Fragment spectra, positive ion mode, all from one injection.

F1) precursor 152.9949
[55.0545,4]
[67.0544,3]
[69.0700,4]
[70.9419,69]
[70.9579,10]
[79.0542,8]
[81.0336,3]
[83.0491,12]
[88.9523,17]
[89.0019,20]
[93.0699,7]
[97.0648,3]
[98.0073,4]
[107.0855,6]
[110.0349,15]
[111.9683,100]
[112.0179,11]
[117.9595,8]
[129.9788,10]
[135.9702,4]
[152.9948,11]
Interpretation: Likely inorganic or metal-containing ion. This scan alone may not settle the call. RT 6.1 min.

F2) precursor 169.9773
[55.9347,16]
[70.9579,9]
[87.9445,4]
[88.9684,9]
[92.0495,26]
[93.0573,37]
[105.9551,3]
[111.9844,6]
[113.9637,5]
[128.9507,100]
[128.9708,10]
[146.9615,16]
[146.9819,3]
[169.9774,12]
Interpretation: Likely iron adduct ion: FeC4H6N2O2+. RT 6.1 min.

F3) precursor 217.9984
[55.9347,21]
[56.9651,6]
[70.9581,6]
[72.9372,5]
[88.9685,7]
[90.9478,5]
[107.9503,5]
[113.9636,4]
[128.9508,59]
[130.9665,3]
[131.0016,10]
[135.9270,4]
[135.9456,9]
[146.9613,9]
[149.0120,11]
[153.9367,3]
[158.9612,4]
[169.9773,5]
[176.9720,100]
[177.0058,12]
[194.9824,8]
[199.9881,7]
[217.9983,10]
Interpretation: Likely inorganic or metal-containing ion. RT 6.1 min.

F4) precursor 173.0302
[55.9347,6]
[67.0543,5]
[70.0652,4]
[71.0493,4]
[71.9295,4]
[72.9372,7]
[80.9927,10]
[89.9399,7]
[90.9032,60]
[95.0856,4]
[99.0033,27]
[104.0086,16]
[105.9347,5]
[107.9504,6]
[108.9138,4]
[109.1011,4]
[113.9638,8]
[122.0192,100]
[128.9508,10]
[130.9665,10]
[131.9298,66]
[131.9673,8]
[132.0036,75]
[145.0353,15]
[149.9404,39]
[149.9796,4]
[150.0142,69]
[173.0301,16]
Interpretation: Likely inorganic or metal-containing ion. RT 6.1 min.

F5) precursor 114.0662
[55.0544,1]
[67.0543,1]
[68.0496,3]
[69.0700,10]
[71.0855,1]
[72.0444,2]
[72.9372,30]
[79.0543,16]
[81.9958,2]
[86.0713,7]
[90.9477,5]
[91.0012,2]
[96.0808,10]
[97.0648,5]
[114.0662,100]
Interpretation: Composition C4H8N3O+; not identified further. RT 6.1 min.

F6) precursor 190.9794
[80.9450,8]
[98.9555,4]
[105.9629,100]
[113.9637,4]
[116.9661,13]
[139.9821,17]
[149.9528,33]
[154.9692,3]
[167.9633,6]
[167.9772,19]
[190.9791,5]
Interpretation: Likely inorganic or metal-containing ion. RT 6.1 min.

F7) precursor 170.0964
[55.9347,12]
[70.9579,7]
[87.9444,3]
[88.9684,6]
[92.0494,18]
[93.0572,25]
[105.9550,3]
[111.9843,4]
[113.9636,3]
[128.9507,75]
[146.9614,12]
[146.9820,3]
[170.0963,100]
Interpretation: Composition C12H12N+; not identified further. RT 6.1 min.

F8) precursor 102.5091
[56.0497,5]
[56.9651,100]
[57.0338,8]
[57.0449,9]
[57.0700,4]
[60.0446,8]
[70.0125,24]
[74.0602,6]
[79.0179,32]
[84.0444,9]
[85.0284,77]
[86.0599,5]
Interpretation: No confident formula. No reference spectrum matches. RT 6.1 min.

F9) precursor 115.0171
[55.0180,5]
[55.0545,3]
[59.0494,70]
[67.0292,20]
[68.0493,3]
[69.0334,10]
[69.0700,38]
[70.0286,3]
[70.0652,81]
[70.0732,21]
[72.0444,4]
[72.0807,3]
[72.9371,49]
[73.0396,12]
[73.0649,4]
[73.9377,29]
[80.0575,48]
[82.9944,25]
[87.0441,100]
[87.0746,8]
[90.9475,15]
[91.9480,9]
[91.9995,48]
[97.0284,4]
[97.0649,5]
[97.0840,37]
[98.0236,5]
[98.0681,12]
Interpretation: No confident formula. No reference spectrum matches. RT 6.1 min.

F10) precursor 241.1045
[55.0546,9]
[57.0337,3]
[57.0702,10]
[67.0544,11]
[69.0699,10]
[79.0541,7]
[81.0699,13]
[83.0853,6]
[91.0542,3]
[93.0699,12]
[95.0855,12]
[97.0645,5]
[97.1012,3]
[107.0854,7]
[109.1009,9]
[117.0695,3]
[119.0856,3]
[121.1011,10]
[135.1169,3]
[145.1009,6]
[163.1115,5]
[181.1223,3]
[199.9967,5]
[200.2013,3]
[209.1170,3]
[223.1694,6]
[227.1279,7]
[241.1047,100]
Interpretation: Best ion formula, uncertain: C10H18NaO5+. RT 6.1 min.
Assigned peaks: 55.0546 C4H7+ (loss of C6H11NaO5); 57.0337 C3H5O+ (loss of C7H13NaO4); 57.0702 C4H9+ (loss of C6H9NaO5); 67.0544 C5H7+ (loss of C5H11NaO5); 69.0699 C5H9+ (loss of C5H9NaO5); 79.0541 C6H7+ (loss of C4H11NaO5); 81.0699 C6H9+ (loss of C4H9NaO5); 83.0853 C6H11+ (loss of C4H7NaO5); 91.0542 C7H7+ (loss of C3H11NaO5); 93.0699 C7H9+ (loss of C3H9NaO5); 95.0855 C7H11+ (loss of C3H7NaO5); 97.0645 C6H9O+ (loss of C4H9NaO4); 97.1012 C7H13+ (loss of C3H5NaO5); 107.0854 C8H11+ (loss of C2H7NaO5); 109.1009 C8H13+ (loss of C2H5NaO5); 117.0695 C9H9+ (loss of CH9NaO5); 119.0856 C9H11+ (loss of CH7NaO5); 121.1011 C9H13+ (loss of CH5NaO5); 241.1047 C10H18NaO5+ (precursor)

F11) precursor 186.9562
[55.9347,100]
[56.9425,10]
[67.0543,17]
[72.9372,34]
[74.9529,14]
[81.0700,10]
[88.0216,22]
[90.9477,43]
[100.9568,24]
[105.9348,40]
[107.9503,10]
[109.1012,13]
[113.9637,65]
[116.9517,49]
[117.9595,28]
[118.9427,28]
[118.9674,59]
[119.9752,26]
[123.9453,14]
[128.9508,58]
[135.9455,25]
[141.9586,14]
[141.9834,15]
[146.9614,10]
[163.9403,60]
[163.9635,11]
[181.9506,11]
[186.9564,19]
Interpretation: Likely inorganic or metal-containing ion. RT 6.2 min.

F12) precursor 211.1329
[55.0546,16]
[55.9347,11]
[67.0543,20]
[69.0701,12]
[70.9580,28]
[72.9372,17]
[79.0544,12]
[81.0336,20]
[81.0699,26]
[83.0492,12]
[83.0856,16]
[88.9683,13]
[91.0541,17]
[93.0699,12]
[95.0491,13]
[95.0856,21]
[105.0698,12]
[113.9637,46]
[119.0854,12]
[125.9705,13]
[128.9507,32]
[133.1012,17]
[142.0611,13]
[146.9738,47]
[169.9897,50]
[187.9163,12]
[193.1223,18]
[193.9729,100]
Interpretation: Best ion formula, uncertain: C12H19O3+. Much of the strong signal is not assigned to this ion. RT 6.2 min.

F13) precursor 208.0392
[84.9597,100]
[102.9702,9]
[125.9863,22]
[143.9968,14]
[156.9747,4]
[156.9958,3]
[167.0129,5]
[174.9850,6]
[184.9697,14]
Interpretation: Likely calcium adduct ion: CaC7H10N3O2+. RT 6.2 min.

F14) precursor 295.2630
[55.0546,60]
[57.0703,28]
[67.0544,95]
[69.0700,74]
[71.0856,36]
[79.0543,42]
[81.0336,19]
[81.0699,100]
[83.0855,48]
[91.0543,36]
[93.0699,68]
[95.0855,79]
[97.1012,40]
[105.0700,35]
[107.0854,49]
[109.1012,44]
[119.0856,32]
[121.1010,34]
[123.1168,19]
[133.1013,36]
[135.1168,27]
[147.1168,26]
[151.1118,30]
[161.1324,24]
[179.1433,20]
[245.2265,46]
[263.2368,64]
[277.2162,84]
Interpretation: Tentatively the lipid FA 18:1;O methyl ester (C19H36O3, [M+H-H2O]+). RT 6.2 min.
Assigned peaks: 55.0546 C4H7+; 57.0703 C4H9+; 67.0544 C5H7+; 69.0700 C5H9+; 71.0856 C5H11+; 79.0543 C6H7+; 81.0336 C5H5O+; 81.0699 C6H9+; 83.0855 C6H11+; 91.0543 C7H7+; 93.0699 C7H9+; 95.0855 C7H11+; 97.1012 C7H13+ (loss of C12H22O2); 105.0700 C8H9+ (loss of C11H26O2); 107.0854 C8H11+ (loss of C11H24O2); 109.1012 C8H13+ (loss of C11H22O2); 119.0856 C9H11+ (loss of C10H24O2); 121.1010 C9H13+ (loss of C10H22O2); 123.1168 C9H15+ (loss of C10H20O2); 133.1013 C10H13+ (loss of C9H22O2); 135.1168 C10H15+ (loss of C9H20O2); 147.1168 C11H15+ (loss of C8H20O2); 151.1118 C10H15O+ (loss of C9H20O); 161.1324 C12H17+ (loss of C7H18O2); 179.1433 C12H19O+ (loss of C7H16O); 245.2265 C18H29+ (loss of CH6O2); 263.2368 C18H31O+ (loss of CH4O)

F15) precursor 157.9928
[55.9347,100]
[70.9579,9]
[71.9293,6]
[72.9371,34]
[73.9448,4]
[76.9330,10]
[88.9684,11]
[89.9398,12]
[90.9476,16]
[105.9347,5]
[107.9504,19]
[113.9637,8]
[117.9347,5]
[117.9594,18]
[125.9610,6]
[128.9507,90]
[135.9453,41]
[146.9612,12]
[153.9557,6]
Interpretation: Likely inorganic or metal-containing ion. RT 6.3 min.

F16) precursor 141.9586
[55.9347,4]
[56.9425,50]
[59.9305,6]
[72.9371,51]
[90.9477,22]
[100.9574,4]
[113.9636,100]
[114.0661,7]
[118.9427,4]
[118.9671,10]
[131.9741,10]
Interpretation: Likely inorganic or metal-containing ion. RT 6.3 min.

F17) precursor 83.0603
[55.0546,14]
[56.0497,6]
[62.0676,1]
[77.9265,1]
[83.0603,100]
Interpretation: Likely formula C4H6N2 ([M+H]+, ion C4H7N2+). RT 6.3 min.

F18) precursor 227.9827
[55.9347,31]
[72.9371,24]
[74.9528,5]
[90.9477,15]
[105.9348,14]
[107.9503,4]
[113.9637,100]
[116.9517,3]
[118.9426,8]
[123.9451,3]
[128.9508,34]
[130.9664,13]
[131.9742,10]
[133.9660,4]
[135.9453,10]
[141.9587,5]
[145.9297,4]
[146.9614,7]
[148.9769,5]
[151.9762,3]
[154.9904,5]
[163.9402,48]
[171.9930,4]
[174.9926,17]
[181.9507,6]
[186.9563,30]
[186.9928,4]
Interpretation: Likely inorganic or metal-containing ion. RT 6.3 min.

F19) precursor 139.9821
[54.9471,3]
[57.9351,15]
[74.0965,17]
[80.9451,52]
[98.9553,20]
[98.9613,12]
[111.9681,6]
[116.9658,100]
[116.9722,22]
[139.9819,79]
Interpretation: Likely inorganic or metal-containing ion. This scan alone may not settle the call. RT 6.3 min.

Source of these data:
Organism or sample type: Mus musculus
Instrument: Q Exactive
Preparation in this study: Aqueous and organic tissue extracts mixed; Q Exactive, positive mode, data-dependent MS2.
Sample metadata: extract: aqueous and organic extracts mixed; method: Q Exactive, positive mode, ddMS2; material: oesophagus tissue
Title: Mice GIMap Oesophagus Positive
Repository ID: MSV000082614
